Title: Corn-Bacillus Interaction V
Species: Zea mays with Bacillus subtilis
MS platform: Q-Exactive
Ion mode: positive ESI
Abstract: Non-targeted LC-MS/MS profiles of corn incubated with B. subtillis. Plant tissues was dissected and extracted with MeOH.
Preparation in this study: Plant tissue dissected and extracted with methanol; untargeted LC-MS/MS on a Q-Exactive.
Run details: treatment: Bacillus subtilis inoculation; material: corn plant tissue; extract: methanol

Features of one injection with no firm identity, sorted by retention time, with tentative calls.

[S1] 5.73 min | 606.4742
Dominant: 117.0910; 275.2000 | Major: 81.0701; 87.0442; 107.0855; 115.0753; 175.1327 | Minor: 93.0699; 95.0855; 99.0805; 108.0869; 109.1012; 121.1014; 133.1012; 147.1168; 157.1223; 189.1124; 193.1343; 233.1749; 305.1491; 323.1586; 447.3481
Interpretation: Ion formula probably C36H64NO6+.
Fragment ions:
  447.3481 C28H47O4+
  275.2000 C18H27O2+
  233.1749 C12H25O4+
  189.1124 C9H17O4+
  175.1327 C9H19O3+
  157.1223 C9H17O2+
  147.1168 C11H15+
  133.1012 C10H13+
  121.1014 C9H13+
  117.0910 C6H13O2+
  115.0753 C6H11O2+
  109.1012 C8H13+
  107.0855 C8H11+
  99.0805 C6H11O+
  95.0855 C7H11+
  93.0699 C7H9+
  87.0442 C4H7O2+
  81.0701 C6H9+

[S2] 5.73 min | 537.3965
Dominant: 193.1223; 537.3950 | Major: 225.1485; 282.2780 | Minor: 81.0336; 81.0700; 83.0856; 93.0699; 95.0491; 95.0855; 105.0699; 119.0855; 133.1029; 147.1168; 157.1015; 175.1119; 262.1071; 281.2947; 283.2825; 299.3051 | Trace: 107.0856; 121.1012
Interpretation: Ion formula probably C35H53O4+. This ion alone may not settle the call.
Fragment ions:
  537.3950 C35H53O4+ (precursor)
  225.1485 C13H21O3+
  193.1223 C12H17O2+
  175.1119 C12H15O+
  157.1015 C12H13+
  147.1168 C11H15+
  121.1012 C9H13+
  119.0855 C9H11+
  107.0856 C8H11+
  105.0699 C8H9+
  95.0855 C7H11+
  95.0491 C6H7O+
  93.0699 C7H9+
  83.0856 C6H11+
  81.0700 C6H9+
  81.0336 C5H5O+

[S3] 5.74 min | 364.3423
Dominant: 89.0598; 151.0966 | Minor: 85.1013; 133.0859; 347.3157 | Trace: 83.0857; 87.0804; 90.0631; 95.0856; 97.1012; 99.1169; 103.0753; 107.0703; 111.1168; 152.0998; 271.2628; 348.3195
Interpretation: [M+NH4]+ of C20H42O4; a weak lead is 2-[2-(2-tetradecoxyethoxy)ethoxy]ethanol, CCCCCCCCCCCCCCOCCOCCOCCO or something close to it. Likely class: Organooxygen compounds.
Structure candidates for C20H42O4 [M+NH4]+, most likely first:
  2-[2-(2-tetradecoxyethoxy)ethoxy]ethanol, CCCCCCCCCCCCCCOCCOCCOCCO: 0.61
  something else: 0.39
Fragment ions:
  347.3157 C20H43O4+
  151.0966 C6H15O4+
  107.0703 C4H11O3+
  97.1012 C7H13+
  85.1013 C6H13+

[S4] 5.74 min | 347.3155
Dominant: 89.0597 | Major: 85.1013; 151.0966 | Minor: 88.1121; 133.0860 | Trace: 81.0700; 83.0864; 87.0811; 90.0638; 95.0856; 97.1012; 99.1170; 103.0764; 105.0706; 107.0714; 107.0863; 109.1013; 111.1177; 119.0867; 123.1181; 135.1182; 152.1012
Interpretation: [M+H]+ of C20H42O4; probably 2-[2-(2-tetradecoxyethoxy)ethoxy]ethanol, CCCCCCCCCCCCCCOCCOCCOCCO or a near isomer. Likely class: Organooxygen compounds.
Structure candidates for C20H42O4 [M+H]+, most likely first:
  2-[2-(2-tetradecoxyethoxy)ethoxy]ethanol, CCCCCCCCCCCCCCOCCOCCOCCO: 0.70
  something else: 0.30
Fragment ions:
  151.0966 C6H15O4+
  109.1013 C8H13+
  103.0764 C5H11O2+
  97.1012 C7H13+
  95.0856 C7H11+
  85.1013 C6H13+
  83.0864 C6H11+
  81.0700 C6H9+

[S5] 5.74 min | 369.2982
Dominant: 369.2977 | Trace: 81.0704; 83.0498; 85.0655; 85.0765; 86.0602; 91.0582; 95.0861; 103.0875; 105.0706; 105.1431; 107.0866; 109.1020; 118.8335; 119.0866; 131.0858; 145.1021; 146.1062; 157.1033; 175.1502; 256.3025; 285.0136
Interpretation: Ion formula probably C20H42NaO4+. This ion alone may not settle the call.

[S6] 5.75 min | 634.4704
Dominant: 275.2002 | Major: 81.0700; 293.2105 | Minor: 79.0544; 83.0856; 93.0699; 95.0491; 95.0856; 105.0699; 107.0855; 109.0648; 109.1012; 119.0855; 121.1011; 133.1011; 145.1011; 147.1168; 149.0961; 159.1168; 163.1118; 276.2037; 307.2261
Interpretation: Ion formula probably C37H64NO7+.
Fragment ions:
  307.2261 C19H31O3+
  293.2105 C18H29O3+
  275.2002 C18H27O2+
  163.1118 C11H15O+
  159.1168 C12H15+
  149.0961 C10H13O+
  147.1168 C11H15+
  145.1011 C11H13+
  133.1011 C10H13+
  121.1011 C9H13+
  119.0855 C9H11+
  109.1012 C8H13+
  109.0648 C7H9O+
  107.0855 C8H11+
  105.0699 C8H9+
  95.0856 C7H11+
  95.0491 C6H7O+
  93.0699 C7H9+
  83.0856 C6H11+
  81.0700 C6H9+
  79.0544 C6H7+

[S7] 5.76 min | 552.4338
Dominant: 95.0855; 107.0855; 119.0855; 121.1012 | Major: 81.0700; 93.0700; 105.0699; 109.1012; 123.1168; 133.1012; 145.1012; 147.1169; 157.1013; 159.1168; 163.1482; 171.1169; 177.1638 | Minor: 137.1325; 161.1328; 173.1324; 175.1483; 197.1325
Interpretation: Low-mass fragments fit 173.1324 C13H17+, 171.1169 C13H15+, 163.1482 C12H19+, 161.1328 C12H17+, 159.1168 C12H15+, 157.1013 C12H13+, 147.1169 C11H15+, 145.1012 C11H13+, 137.1325 C10H17+, 133.1012 C10H13+, 123.1168 C9H15+, 121.1012 C9H13+, 119.0855 C9H11+, 109.1012 C8H13+, 107.0855 C8H11+, 105.0699 C8H9+, 95.0855 C7H11+, 93.0700 C7H9+, 81.0700 C6H9+.

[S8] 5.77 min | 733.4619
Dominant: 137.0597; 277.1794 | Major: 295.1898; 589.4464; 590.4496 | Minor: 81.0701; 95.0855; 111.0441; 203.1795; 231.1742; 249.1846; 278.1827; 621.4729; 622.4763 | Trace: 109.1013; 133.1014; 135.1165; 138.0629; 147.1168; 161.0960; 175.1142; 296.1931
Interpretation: Low-mass fragments fit 147.1168 C11H15+, 135.1165 C10H15+, 133.1014 C10H13+, 109.1013 C8H13+, 95.0855 C7H11+, 81.0701 C6H9+.

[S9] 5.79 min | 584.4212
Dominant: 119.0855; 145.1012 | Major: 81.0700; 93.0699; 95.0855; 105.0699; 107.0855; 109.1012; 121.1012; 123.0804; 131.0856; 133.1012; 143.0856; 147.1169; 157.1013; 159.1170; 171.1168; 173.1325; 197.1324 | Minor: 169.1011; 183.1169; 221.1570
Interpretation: Low-mass fragments fit 173.1325 C13H17+, 171.1168 C13H15+, 169.1011 C13H13+, 159.1170 C12H15+, 157.1013 C12H13+, 147.1169 C11H15+, 145.1012 C11H13+, 143.0856 C11H11+, 133.1012 C10H13+, 131.0856 C10H11+, 121.1012 C9H13+, 119.0855 C9H11+, 109.1012 C8H13+, 107.0855 C8H11+, 105.0699 C8H9+, 95.0855 C7H11+, 93.0699 C7H9+, 81.0700 C6H9+.

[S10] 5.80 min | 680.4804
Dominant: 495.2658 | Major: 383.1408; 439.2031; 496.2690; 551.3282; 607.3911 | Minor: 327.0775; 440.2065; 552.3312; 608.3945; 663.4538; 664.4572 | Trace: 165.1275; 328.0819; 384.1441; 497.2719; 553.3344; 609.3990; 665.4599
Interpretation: [M+NH4]+ of C42H63O4P, probably Tris(2,4-di-tert-butylphenyl)phosphate, CC(C)(C)c1ccc(OP(=O)(Oc2ccc(C(C)(C)C)cc2C(C)(C)C)Oc2ccc(C(C)(C)C)cc2C(C)(C)C)c(C(C)(C)C)c1. Likely class: Organic phosphoric acids and derivatives.
Structure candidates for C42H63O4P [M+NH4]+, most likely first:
  Tris(2,4-di-tert-butylphenyl)phosphate, CC(C)(C)c1ccc(OP(=O)(Oc2ccc(C(C)(C)C)cc2C(C)(C)C)Oc2ccc(C(C)(C)C)cc2C(C)(C)C)c(C(C)(C)C)c1: 0.85
  something else: 0.15
Fragment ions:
  663.4538 C42H64O4P+
  607.3911 C38H56O4P+
  551.3282 C34H48O4P+
  495.2658 C30H40O4P+
  439.2031 C26H32O4P+
  383.1408 C22H24O4P+
  327.0775 C18H16O4P+

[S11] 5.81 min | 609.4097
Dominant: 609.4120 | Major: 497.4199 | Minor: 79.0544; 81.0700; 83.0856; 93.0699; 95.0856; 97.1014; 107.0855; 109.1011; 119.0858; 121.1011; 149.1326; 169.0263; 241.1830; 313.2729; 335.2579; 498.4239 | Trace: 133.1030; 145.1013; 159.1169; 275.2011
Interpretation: Ion C31H62O9P+, likely [M+H]+ of C31H61O9P; structure open. Likely class: Glycerophospholipids.
Structure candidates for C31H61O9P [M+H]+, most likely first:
  CCCCCCCCCCCCCCCC(=O)OCC(COP(=O)(O)OC)OC(=O)CCCCCCCCCCO (in silico): 0.16
  CCCCCCCCCCCCCCCC(=O)OC(COC(=O)CCCCCCCCCCO)COP(=O)(O)OC (in silico): 0.03
  something else: 0.81
Fragment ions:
  609.4120 C31H62O9P+ (precursor)
  497.4199 C30H57O5+
  313.2729 C19H37O3+
  275.2011 C18H27O2+
  169.0263 C4H10O5P+
  159.1169 C12H15+
  149.1326 C11H17+
  145.1013 C11H13+
  121.1011 C9H13+
  119.0858 C9H11+
  109.1011 C8H13+
  107.0855 C8H11+
  97.1014 C7H13+
  95.0856 C7H11+
  93.0699 C7H9+
  83.0856 C6H11+
  81.0700 C6H9+
  79.0544 C6H7+

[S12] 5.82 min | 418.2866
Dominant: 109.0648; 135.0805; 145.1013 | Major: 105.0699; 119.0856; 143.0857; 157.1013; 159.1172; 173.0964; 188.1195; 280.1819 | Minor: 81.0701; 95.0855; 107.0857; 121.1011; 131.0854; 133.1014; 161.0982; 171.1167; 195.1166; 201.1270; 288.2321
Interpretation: Ranked ion formulas (unconfirmed): C27H36N3O+ 0.14. Low-mass fragments fit 171.1167 C13H15+, 159.1172 C12H15+, 157.1013 C12H13+, 145.1013 C11H13+, 143.0857 C11H11+, 133.1014 C10H13+, 131.0854 C10H11+, 121.1011 C9H13+, 119.0856 C9H11+, 107.0857 C8H11+, 105.0699 C8H9+, 95.0855 C7H11+, 81.0701 C6H9+.

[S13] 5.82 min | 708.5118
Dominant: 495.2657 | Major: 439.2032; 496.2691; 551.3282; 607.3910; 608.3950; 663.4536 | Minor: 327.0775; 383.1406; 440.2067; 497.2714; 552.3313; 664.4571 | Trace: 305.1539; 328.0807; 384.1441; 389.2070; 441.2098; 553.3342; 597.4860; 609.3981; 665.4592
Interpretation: Ranked ion formulas (unconfirmed): C37H76NO7P2+ 0.14. Precursor loses C2H7N to 663.4536.

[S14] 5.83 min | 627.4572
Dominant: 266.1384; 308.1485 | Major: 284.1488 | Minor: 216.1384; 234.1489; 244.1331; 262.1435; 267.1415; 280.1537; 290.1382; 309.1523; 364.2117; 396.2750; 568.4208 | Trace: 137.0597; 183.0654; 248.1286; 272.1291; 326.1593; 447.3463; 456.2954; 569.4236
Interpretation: Ion formula probably C34H63N2O8+.
Fragment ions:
  568.4208 C32H58NO7+
  456.2954 C24H42NO7+
  447.3463 C28H47O4+
  396.2750 C22H38NO5+
  326.1593 C16H24NO6+
  308.1485 C16H22NO5+
  290.1382 C16H20NO4+
  284.1488 C14H22NO5+
  280.1537 C15H22NO4+
  272.1291 C16H18NO3+
  266.1384 C14H20NO4+
  262.1435 C15H20NO3+
  248.1286 C14H18NO3+
  244.1331 C15H18NO2+
  234.1489 C14H20NO2+
  216.1384 C14H18NO+
  183.0654 C9H11O4+
  137.0597 C8H9O2+

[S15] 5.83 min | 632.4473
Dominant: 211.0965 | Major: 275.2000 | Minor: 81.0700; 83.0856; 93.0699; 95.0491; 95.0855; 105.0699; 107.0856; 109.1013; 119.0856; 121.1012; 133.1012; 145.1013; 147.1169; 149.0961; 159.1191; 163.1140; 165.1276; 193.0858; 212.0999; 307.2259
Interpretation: Low-mass fragments fit 147.1169 C11H15+, 145.1013 C11H13+, 133.1012 C10H13+, 121.1012 C9H13+, 119.0856 C9H11+, 109.1013 C8H13+, 107.0856 C8H11+, 105.0699 C8H9+, 95.0855 C7H11+, 93.0699 C7H9+, 83.0856 C6H11+, 81.0700 C6H9+.

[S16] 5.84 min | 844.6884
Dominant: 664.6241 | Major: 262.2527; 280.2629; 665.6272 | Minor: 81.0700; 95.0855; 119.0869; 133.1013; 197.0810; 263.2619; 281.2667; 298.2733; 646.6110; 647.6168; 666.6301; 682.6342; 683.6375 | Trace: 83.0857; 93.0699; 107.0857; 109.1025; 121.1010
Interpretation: A weak lead: HexCer 42:1;O4, C48H93NO10, [M+H]+.
Fragment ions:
  683.6375 C46H83O3+
  682.6342 C42H84NO5+
  665.6272 C46H81O2+
  664.6241 C42H82NO4+
  647.6168 C46H79O+
  646.6110 C42H80NO3+
  298.2733 C18H36NO2+
  280.2629 C18H34NO+
  262.2527 C18H32N+
  197.0810 C10H13O4+
  133.1013 C10H13+
  121.1010 C9H13+
  107.0857 C8H11+
  95.0855 C7H11+
  93.0699 C7H9+
  83.0857 C6H11+
  81.0700 C6H9+

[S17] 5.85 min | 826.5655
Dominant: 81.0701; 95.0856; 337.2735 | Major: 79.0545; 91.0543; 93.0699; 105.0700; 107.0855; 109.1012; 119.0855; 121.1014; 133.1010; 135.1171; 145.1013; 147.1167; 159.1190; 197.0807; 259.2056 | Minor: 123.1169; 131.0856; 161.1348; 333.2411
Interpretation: Low-mass fragments fit 147.1167 C11H15+, 145.1013 C11H13+, 135.1171 C10H15+, 133.1010 C10H13+, 131.0856 C10H11+, 123.1169 C9H15+, 121.1014 C9H13+, 119.0855 C9H11+, 109.1012 C8H13+, 107.0855 C8H11+, 105.0700 C8H9+, 95.0856 C7H11+, 93.0699 C7H9+, 91.0543 C7H7+, 81.0701 C6H9+, 79.0545 C6H7+. Possible markers: 91.0543 (benzyl or tropylium).

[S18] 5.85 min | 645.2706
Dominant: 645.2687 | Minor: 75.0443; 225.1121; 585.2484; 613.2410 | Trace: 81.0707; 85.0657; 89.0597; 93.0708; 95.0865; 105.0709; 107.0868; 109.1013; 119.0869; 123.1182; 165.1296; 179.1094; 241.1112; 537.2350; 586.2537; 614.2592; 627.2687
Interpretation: Ion C36H38N4NaO6+, likely [M+Na]+ of C36H38N4O6; structure open. Likely class: Tetrapyrroles and derivatives. This ion alone may not settle the call.
Fragment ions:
  645.2687 C36H38N4NaO6+ (precursor)
  613.2410 C35H34N4NaO5+
  585.2484 C34H34N4NaO4+
  537.2350 C31H34N2NaO5+
  241.1112 C15H15NO2+•
  109.1013 C8H13+
  95.0865 C7H11+
  93.0708 C7H9+
  85.0657 C5H9O+
  81.0707 C6H9+
  75.0443 C3H7O2+

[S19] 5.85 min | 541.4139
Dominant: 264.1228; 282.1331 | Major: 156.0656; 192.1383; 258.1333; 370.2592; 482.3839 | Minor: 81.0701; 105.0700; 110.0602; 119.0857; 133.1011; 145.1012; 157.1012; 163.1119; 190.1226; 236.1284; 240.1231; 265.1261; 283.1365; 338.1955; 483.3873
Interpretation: Low-mass fragments fit 157.1012 C12H13+, 145.1012 C11H13+, 133.1011 C10H13+, 119.0857 C9H11+, 105.0700 C8H9+, 81.0701 C6H9+.

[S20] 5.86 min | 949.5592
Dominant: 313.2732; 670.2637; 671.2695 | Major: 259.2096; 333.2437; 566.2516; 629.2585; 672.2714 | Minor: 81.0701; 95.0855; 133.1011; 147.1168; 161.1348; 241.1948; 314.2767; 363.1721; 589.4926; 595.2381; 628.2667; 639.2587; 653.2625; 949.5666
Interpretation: Low-mass fragments fit 147.1168 C11H15+, 133.1011 C10H13+, 95.0855 C7H11+, 81.0701 C6H9+.

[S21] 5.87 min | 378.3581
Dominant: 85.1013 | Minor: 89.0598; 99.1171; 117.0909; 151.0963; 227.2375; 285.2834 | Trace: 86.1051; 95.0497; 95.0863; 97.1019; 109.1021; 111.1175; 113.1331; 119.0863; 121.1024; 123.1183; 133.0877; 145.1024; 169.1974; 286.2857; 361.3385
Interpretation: [M+NH4]+ of C21H44O4; a weak lead is 1-[1-(1-dodecoxypropan-2-yloxy)propan-2-yloxy]propan-2-ol, CCCCCCCCCCCCOCC(C)OCC(C)OCC(C)O or something close to it. Likely class: Organooxygen compounds.
Structure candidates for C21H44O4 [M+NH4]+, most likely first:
  1-[1-(1-dodecoxypropan-2-yloxy)propan-2-yloxy]propan-2-ol, CCCCCCCCCCCCOCC(C)OCC(C)OCC(C)O: 0.56
  2-[2-(2-pentadecoxyethoxy)ethoxy]ethanol, CCCCCCCCCCCCCCCOCCOCCOCCO: 0.05
  2-[2-(2-dodecoxypropoxy)propoxy]propan-1-ol, CCCCCCCCCCCCOC(C)COC(C)COC(C)CO: 0.03
  something else: 0.36
Fragment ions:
  151.0963 C6H15O4+
  117.0909 C6H13O2+
  113.1331 C8H17+
  99.1171 C7H15+
  97.1019 C7H13+
  85.1013 C6H13+

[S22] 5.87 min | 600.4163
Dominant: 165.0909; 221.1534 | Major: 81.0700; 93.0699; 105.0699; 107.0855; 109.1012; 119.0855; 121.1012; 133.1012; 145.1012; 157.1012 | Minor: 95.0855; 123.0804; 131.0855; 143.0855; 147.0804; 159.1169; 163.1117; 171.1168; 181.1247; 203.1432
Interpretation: Ion formula probably C40H55O4+. The selected precursor is its M+1 isotope peak.
